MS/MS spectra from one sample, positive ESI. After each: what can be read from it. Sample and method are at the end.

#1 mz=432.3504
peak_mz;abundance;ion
112.076;22;C6H10NO+
123.083;6;
124.076;7;C7H10NO+
161.136;13;
173.128;6;
215.187;6;
227.145;7;C16H19O+
273.226;7;
309.122;7;
414.335;100;C27H44NO2+ (H2O lost)
415.339;28;
430.334;9;
ID: Tentatively CC1CNC2C(C)C3C(CC4C5CCC6CC(O)CCC6(C)C5CCC43C)OC2(O)C1 or a related isomer (C27H45NO3, [M+H]+). Confidence 0.51. It comes off at 4.8 min.
Structure candidates for C27H45NO3 [M+H]+, most likely first: CC1CNC2C(C)C3C(CC4C5CCC6CC(O)CCC6(C)C5CCC43C)OC2(O)C1, p=35% | CC1CNC2(CC1O)OC1CC3C4CCC5CC(O)CCC5(C)C4CCC3(C)C1C2C, p=6% | Peimine, CC1CCC2N(C1)CC1C3CC4C(CC(O)C5CC(O)CCC54C)C3CCC1C2(C)O, p=3% | other, p=56%

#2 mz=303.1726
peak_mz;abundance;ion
69.070;8;C5H9+
106.065;7;C7H8N+ (C10H15NO3 lost)
120.082;19;C8H10N+ (C9H13NO3 lost)
123.046;17;
124.076;16;C7H10NO+ (C10H13NO2 lost)
148.077;14;C9H10NO+ (C8H13NO2 lost)
164.108;8;C10H14NO+ (C7H9NO2 lost)
166.086;17;C9H12NO2+ (C8H11NO lost)
180.104;7;
183.106;8;
185.078;8;
186.123;11;
187.125;11;C12H15N2+ (C5H8O3 lost)
198.126;9;
199.088;8;C12H11N2O+ (C5H12O2 lost)
200.095;11;
201.102;8;C12H13N2O+ (C5H10O2 lost)
213.102;21;C13H13N2O+ (C4H10O2 lost)
215.118;25;C13H15N2O+ (C4H8O2 lost)
215.157;14;
226.124;9;C15H16NO+ (C2H7NO2 lost)
227.122;8;
228.124;26;
229.133;21;C14H17N2O+ (C3H6O2 lost)
230.140;16;
243.149;100;C15H19N2O+ (C2H4O2 lost)
244.156;11;
303.169;11;C17H23N2O3+ (precursor)
ID: Tentatively CCC1=C(C)C(=O)NC1=Cc1[nH]c(C)c(CCC(=O)O)c1C or a related isomer (C17H22N2O3, [M+H]+). Confidence 0.51. It comes off at 5.1 min.
Structure candidates for C17H22N2O3 [M+H]+, most likely first: CCC1=C(C)C(=O)NC1=Cc1[nH]c(C)c(CCC(=O)O)c1C, p=20% | CCC1=C(CC)C(=Cc2[nH]cc(CCC(=O)O)c2C)NC1=O, p=4% | CCC1=C(C)C(=O)NC1=Cc1cc(C)c(CCCC(=O)O)[nH]1, p=3% | other, p=73%

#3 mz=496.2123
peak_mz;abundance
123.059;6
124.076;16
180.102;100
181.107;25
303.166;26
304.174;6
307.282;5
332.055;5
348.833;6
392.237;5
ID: Tentative formulas, best first: C26H30N3O7+ (81% of fragment height). It comes off at 3.9 min.

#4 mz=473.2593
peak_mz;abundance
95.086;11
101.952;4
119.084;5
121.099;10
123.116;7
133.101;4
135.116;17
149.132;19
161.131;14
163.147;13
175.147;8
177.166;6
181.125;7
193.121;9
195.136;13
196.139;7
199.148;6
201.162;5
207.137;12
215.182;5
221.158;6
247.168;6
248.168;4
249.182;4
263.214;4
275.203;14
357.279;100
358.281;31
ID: Best ion formula, uncertain: C24H41O7S+. This scan alone may not settle the call. It comes off at 5.4 min.

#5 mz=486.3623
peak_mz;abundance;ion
100.076;3;
121.065;9;C8H9O+
133.102;3;
135.118;3;
147.082;3;
147.117;5;C11H15+
156.104;5;
159.118;5;C12H15+
161.095;3;
161.133;22;C12H17+
163.111;3;
165.093;7;C10H13O2+
178.122;10;C11H16NO+
179.106;5;
187.145;4;
215.180;3;
255.211;18;C19H27+
256.215;4;
273.222;60;C19H29O+
274.221;6;
383.296;30;C26H39O2+ (C4H9NO2 lost)
412.321;41;C27H42NO2+ (C3H6O2 lost)
413.325;4;
430.332;100;C27H44NO3+ (C3H4O lost)
431.334;13;
472.342;12;C29H46NO4+ (CH2 lost)
473.345;3;
486.358;32;C30H48NO4+ (precursor)
ID: Best ion formula, uncertain: C30H48NO4+. Confidence 0.89. It comes off at 4.9 min.
Structure candidates for C30H47NO4 [M+H]+, most likely first: CC(=O)OC1CCC2(C)C(CCC3C2CCC2(C)C3CC3OC4(CCC(C)CN4C=O)C(C)C32)C1, p=11% | CCC(=O)OC1CCC2(C)C(CCC3C2CCC2(C)C3CC3OC4(NCC(C)CC4=O)C(C)C32)C1 (in silico), p=4% | other, p=85%

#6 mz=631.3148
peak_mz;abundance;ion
73.028;6;C3H5O2+
80.056;5;
89.060;22;
102.067;5;C3H8N3O+
124.081;5;
132.044;4;
133.087;16;
146.065;2;
166.091;3;
177.110;5;
190.056;2;
202.085;28;
203.089;3;
204.064;13;
205.073;4;
254.146;3;
281.164;3;
300.149;2;
325.153;23;
326.162;2;
327.160;3;
329.147;100;
330.154;10;
343.173;2;
496.977;3;
506.251;2;
570.126;2;
631.310;12;C33H44N4NaO7+ (precursor)
ID: Ion C33H44N4NaO7+, likely [M+Na]+ of C33H44N4O7; structure open. This ion alone may not settle the call. Confidence 0.81. It comes off at 4.8 min.

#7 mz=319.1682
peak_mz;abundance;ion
79.054;5;C6H7+
84.958;3;
91.054;5;C7H7+
94.065;6;C6H8N+
96.082;4;C6H10N+
106.066;13;C7H8N+
107.071;9;C4H11O3+
118.065;3;
120.082;7;C8H10N+ (C9H13NO4 lost)
121.091;4;
123.045;6;C7H7O2+ (C10H16N2O2 lost)
124.077;7;C7H10NO+ (C10H13NO3 lost)
125.079;3;
132.081;4;C9H10N+ (C8H13NO4 lost)
133.087;2;
134.062;31;C8H8NO+ (C9H15NO3 lost)
135.068;12;
136.074;7;
138.089;3;
148.076;100;C9H10NO+ (C8H13NO3 lost)
149.080;16;
166.087;46;C9H12NO2+ (C8H11NO2 lost)
167.088;5;
176.071;24;C10H10NO2+ (C7H13NO2 lost)
194.081;25;C10H12NO3+ (C7H11NO lost)
195.084;3;
259.141;2;
283.139;2;
ID: Ion C17H23N2O4+, likely [M+H]+ of C17H22N2O4; structure open. Confidence 0.86. It comes off at 4.1 min.

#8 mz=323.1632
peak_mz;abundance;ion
79.056;4;C6H7+
96.081;6;C6H10N+
106.065;3;
108.045;3;
122.063;4;
124.076;27;C7H10NO+ (C9H13NO4 lost)
125.079;3;
136.076;55;C8H10NO+ (C8H13NO4 lost)
137.079;5;
138.086;3;
140.071;3;
164.071;100;C9H10NO2+ (C7H13NO3 lost)
165.074;8;
182.081;10;C9H12NO3+ (C7H11NO2 lost)
183.082;3;
ID: Best ion formula, uncertain: C16H23N2O5+. Confidence 0.51. It comes off at 3.5 min.

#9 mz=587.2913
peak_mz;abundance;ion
99.988;8;
124.078;5;
166.085;4;
180.101;10;
285.126;4;C16H17N2O3+
299.141;37;C17H19N2O3+
301.153;7;C12H21N4O5+
343.164;100;
344.167;9;
420.983;4;
429.234;4;C31H29N2+ (C2H10N2O6 lost)
461.328;6;
465.217;5;
466.238;5;
483.007;5;
558.010;10;
587.284;17;C33H39N4O6+ (precursor)
ID: Best ion formula, uncertain: C33H39N4O6+. Confidence 0.76. It comes off at 5.3 min.
Structure candidates for C33H38N4O6 [M+H]+, most likely first: Phycourobilin, C=CC1=C(C)C(CC2=NC(=Cc3[nH]c(CC4NC(=O)C(C)=C4C=C)c(C)c3CCC(=O)O)C(CCC(=O)O)=C2C)NC1=O, p=14% | C=Cc1c(CC2=NC(=O)C(CCC(=O)O)=C2C)[nH]c(Cc2[nH]c(CC3=NC(=O)C(CCC(=O)O)=C3C)c(C)c2CC)c1C, p=3% | other, p=83%

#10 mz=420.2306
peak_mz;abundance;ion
124.077;6;C7H10NO+
130.066;15;C9H8N+
132.079;4;
160.076;3;
166.086;38;C9H12NO2+
180.104;12;C10H14NO2+
222.115;5;
235.129;4;
249.137;3;
280.117;9;
295.145;100;C18H19N2O2+ (C7H11NO lost)
296.144;19;C22H18N+ (C3H12N2O3 lost)
299.138;3;
312.923;4;
ID: Best ion formula, uncertain: C25H30N3O3+. Confidence 0.61. It comes off at 5.4 min.

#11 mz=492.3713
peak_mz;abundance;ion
116.073;5;
121.097;4;
128.070;16;C6H10NO2+
140.104;5;
180.101;9;C10H14NO2+
206.085;5;
218.139;5;C10H20NO4+
250.904;5;
299.239;5;C21H31O+ (C8H19NO4 lost)
303.171;5;
355.940;5;
379.379;5;
474.357;100;C29H48NO4+ (H2O lost)
475.362;16;
ID: Ion C29H50NO5+, likely [M+H]+ of C29H49NO5; structure open. Confidence 0.88. It comes off at 4.2 min.

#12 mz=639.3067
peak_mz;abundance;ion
229.155;10;C11H21N2O3+
278.126;3;
278.171;3;
280.124;6;
299.141;3;
333.156;5;
345.085;4;
345.146;100;C18H21N2O5+
346.151;22;
347.155;4;
374.155;3;
394.210;4;
454.192;4;
464.221;3;
470.227;16;
471.238;5;
480.214;3;
481.221;4;
498.220;4;
514.225;5;C31H32NO6+ (C2H11N3O3 lost)
515.219;4;
602.023;3;
639.307;5;C33H43N4O9+ (precursor)
ID: Ion C33H43N4O9+, likely [M+H]+ of C33H42N4O9; structure open. Confidence 0.74. It comes off at 4.3 min.

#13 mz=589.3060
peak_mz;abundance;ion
301.156;6;C17H21N2O3+
333.186;7;C23H25O2+
343.166;41;C19H23N2O4+
344.170;7;
346.191;8;C22H24N3O+
347.191;2;
348.209;18;C22H26N3O+
349.211;6;
392.197;12;C23H26N3O3+ (C10H15NO3 lost)
393.201;5;
405.206;5;
406.213;17;C24H28N3O3+ (C9H13NO3 lost)
407.216;5;
421.237;19;
422.240;5;
447.217;10;C28H31O5+ (C5H10N4O lost)
462.204;3;
464.218;100;C26H30N3O5+ (C7H11NO lost)
465.224;77;
466.231;37;C26H32N3O5+ (C7H9NO lost)
467.237;18;
468.243;3;
589.303;22;C33H41N4O6+ (precursor)
ID: Ion C33H41N4O6+, likely [M+H]+ of C33H40N4O6; structure open. Confidence 0.86. It comes off at 4.8 min.
Structure candidates for C33H40N4O6 [M+H]+, most likely first: CC=C1C(=CC2=NC(=Cc3[nH]c(CC4NC(=O)C(CC)=C4C)c(C)c3CCC(=O)O)C(CCC(=O)O)=C2C)NC(=O)C1C (in silico), p=13% | other, p=87%

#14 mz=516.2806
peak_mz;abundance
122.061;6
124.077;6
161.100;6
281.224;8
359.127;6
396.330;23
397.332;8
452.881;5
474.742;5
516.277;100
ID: Best ion formula, uncertain: C27H43NNaO5S+. This ion alone may not settle the call. It comes off at 4.5 min.

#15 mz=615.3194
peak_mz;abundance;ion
124.076;2;
146.058;5;C7H9NNaO+
180.103;27;C10H14NO2+
181.106;3;
190.084;2;
202.085;42;
203.088;5;
281.162;4;
303.171;16;
304.173;3;
313.153;100;
314.156;18;
315.158;2;
325.153;50;
326.156;11;
329.118;6;
343.166;3;
344.173;2;
347.129;8;
365.140;6;
366.149;3;
367.162;4;
468.250;3;
490.232;10;
491.234;3;
508.212;4;
615.315;33;C33H44N4NaO6+ (precursor)
ID: Tentatively Urobilinogen, CCC1=C(C)C(Cc2[nH]c(Cc3[nH]c(CC4NC(=O)C(C)=C4CC)c(C)c3CCC(=O)O)c(CCC(=O)O)c2C)NC1=O (C33H44N4O6, [M+Na]+). Confidence 0.54. It comes off at 5.7 min.
Structure candidates for C33H44N4O6 [M+Na]+, most likely first: Urobilinogen, CCC1=C(C)C(Cc2[nH]c(Cc3[nH]c(CC4NC(=O)C(C)=C4CC)c(C)c3CCC(=O)O)c(CCC(=O)O)c2C)NC1=O, p=54% | CCC1=C(C)C(Cc2[nH]c(Cc3[nH]c(CC4NC(=O)C(CC)=C4C)c(C)c3CCC(=O)O)c(CCC(=O)O)c2C)NC1=O, p=16% | other, p=30%

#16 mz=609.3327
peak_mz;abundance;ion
73.029;9;C3H5O2+
73.065;3;
80.054;5;
89.060;11;
102.068;11;
124.079;13;
133.084;10;
144.076;3;
164.070;9;C9H10NO2+
166.088;4;
177.113;7;
180.103;100;C10H14NO2+
181.106;18;
182.082;10;C9H12NO3+
188.100;4;
221.134;3;
287.139;11;C16H19N2O3+
301.160;7;C22H21O+
303.171;65;C17H23N2O3+
304.171;14;C21H22NO+
317.153;5;
361.123;3;
411.215;3;
466.225;3;
484.246;19;C26H34N3O6+ (C7H11NO lost)
485.230;3;
486.249;5;
606.335;4;
ID: Ion C33H45N4O7+, likely [M+H]+ of C33H44N4O7; structure open. Confidence 0.83. It comes off at 4.8 min.
Structure candidates for C33H44N4O7 [M+H]+, most likely first: CCC1=C(C)C(Cc2[nH]c(Cc3[nH]c(CC4NC(=O)C(C)=C4CCO)c(C)c3CCC(=O)O)c(CCC(=O)O)c2C)NC1=O, p=30% | CC=C1C(=O)NC(Cc2[nH]c(Cc3[nH]c(=CC4NC(=O)C(C)C4CC)c(=CO)c3CCC(=O)O)c(CCC(=O)O)c2C)C1C, p=4% | CCC1C(=O)NC(Cc2[nH]c(Cc3[nH]c(C=C4NC(=O)C(C)C4CC)c(C)c3CCC(=O)O)c(CCC(=O)O)c2C)C1=CO, p=4% | other, p=62%

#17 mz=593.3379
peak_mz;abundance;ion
124.076;8;C7H10NO+
180.103;100;C10H14NO2+
181.106;12;
303.171;65;C17H23N2O3+
304.174;12;
343.166;13;C19H23N2O4+
344.172;10;
345.176;2;
468.250;12;C26H34N3O5+ (C7H11NO lost)
469.252;4;
ID: Tentatively Urobilinogen, CCC1=C(C)C(Cc2[nH]c(Cc3[nH]c(CC4NC(=O)C(C)=C4CC)c(C)c3CCC(=O)O)c(CCC(=O)O)c2C)NC1=O (C33H44N4O6, [M+H]+). Confidence 0.69. It comes off at 5.7 min.
Structure candidates for C33H44N4O6 [M+H]+, most likely first: Urobilinogen, CCC1=C(C)C(Cc2[nH]c(Cc3[nH]c(CC4NC(=O)C(C)=C4CC)c(C)c3CCC(=O)O)c(CCC(=O)O)c2C)NC1=O, p=69% | CCC1=C(C)C(Cc2[nH]c(Cc3[nH]c(CC4NC(=O)C(CC)=C4C)c(C)c3CCC(=O)O)c(CCC(=O)O)c2C)NC1=O, p=6% | other, p=25%

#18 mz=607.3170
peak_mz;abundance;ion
133.084;5;
180.104;6;C10H14NO2+
215.141;6;C10H19N2O3+
348.208;6;C22H26N3O+
358.156;25;C22H20N3O2+
359.160;100;
360.162;25;
422.222;4;
464.230;16;
465.227;15;C28H33O6+ (C5H10N4O lost)
466.236;8;
482.227;32;C26H32N3O6+ (C7H11NO lost)
483.236;22;C28H35O7+ (C5H8N4 lost)
485.031;4;
523.576;4;
589.299;8;C33H41N4O6+ (H2O lost)
604.336;84;
604.831;25;
605.329;11;
607.318;11;C33H43N4O7+ (precursor)
ID: Best ion formula, uncertain: C33H43N4O7+. The call may need more than this one scan. Confidence 0.70. It comes off at 4.2 min.

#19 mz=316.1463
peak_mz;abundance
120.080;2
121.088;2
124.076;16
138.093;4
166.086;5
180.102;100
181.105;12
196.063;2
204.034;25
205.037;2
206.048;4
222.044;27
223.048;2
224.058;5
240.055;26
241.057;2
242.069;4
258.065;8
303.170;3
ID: Probably not a sample metabolite as such: calcium adduct ion, CaC13H26NO5+. Confidence 0.51. It comes off at 5.7 min.

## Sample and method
Source: Homo sapiens
Mass spectrometer: maXis
Study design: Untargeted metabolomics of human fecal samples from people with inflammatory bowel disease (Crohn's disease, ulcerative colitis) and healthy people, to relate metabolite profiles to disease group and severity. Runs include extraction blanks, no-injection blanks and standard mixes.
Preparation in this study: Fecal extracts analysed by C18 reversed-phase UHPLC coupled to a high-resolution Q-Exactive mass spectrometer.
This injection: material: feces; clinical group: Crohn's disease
Project: IBD Severity Part 2 Human Samples
